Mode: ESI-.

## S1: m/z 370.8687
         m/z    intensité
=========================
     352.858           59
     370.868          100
Likely inorganic or metal-containing ion. (p = 0.80). RT 805 s. Energy setting: 30.

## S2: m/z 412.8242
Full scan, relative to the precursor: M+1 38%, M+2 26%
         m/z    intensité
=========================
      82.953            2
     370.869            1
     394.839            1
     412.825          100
Likely inorganic or metal-containing ion. This scan alone may not settle the call. (p = 0.78). RT 805 s. Energy setting: 30.

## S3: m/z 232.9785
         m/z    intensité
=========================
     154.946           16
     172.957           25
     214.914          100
Likely inorganic or metal-containing ion. (p = 0.80) The spectrum may be mixed. RT 805 s. Energy setting: 30.

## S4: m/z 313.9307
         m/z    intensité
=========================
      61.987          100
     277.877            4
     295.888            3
Likely inorganic or metal-containing ion. (p = 0.80). RT 805 s. Energy setting: 30.

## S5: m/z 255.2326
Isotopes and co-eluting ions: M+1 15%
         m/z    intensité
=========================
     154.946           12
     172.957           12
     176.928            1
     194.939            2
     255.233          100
Ion formula probably C16H31O2-. RT 806 s. Energy setting: 30.

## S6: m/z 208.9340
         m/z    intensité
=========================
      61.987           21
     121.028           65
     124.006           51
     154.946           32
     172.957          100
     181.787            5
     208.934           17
Likely metal adduct ion. (p = 0.69). RT 806 s. Energy setting: 30.

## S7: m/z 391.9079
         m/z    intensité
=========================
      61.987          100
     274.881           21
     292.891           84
Likely inorganic or metal-containing ion. (p = 0.80). RT 807 s. Energy setting: 30.

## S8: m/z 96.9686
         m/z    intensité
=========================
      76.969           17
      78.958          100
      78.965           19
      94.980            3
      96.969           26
Likely inorganic or metal-containing ion. (p = 0.80). RT 807 s. Energy setting: 30.

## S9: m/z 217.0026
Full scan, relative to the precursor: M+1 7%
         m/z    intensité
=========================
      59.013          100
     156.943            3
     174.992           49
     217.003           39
Mass differences fit C2H2O to 174.992. Formula candidates: C4H11O6P2- 0.53; C5H5N4O4S- 0.11. Top candidate: [M-H]- of C4H12O6P2. Under C4H11O6P2-: peaks explained: 174.992 C2H9O5P2-, 59.013 C2H3O2-. RT 807 s. Energy setting: 30.

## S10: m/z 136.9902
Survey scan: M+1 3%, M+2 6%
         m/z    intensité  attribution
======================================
      55.014            3
      76.969           11 CHO2S- (loss of C2H4O2)
      79.049            3
      92.919            4
      94.980          100 CH3O3S- (loss of C2H2O)
     117.854            4
Ion formula probably C3H5O4S-. (p = 0.58). RT 808 s. Energy setting: 30.

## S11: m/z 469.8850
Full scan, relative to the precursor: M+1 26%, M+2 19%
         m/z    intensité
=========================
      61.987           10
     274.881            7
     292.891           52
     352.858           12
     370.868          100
Likely inorganic or metal-containing ion. (p = 0.80). RT 808 s. Energy setting: 30.

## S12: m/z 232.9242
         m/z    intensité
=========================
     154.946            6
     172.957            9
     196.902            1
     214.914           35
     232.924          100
Likely inorganic or metal-containing ion. (p = 0.80). RT 808 s. Energy setting: 30.

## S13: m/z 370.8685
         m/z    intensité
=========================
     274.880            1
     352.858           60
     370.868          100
Likely inorganic or metal-containing ion. This scan alone may not settle the call. (p = 0.78). RT 809 s. Energy setting: 30.

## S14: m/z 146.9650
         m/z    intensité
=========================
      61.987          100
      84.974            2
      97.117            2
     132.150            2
Likely inorganic or metal-containing ion. (p = 0.65). RT 809 s. Energy setting: 30.

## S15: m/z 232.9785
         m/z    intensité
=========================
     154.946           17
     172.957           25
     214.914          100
Likely inorganic or metal-containing ion. (p = 0.80) The spectrum may be mixed. RT 809 s. Energy setting: 30.

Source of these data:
Sample origin: Mus musculus
Acquired on: Thermo Q Exactive HF-X Orbitrap
Study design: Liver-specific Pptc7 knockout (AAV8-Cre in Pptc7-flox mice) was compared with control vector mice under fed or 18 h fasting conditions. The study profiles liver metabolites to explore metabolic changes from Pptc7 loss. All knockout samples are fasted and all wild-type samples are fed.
Genotype: wild type
Method: HILIC negative mode
Treatment: fed (control)
Extract: acetonitrile/methanol/water 4/4/2
Material: Liver
Dataset: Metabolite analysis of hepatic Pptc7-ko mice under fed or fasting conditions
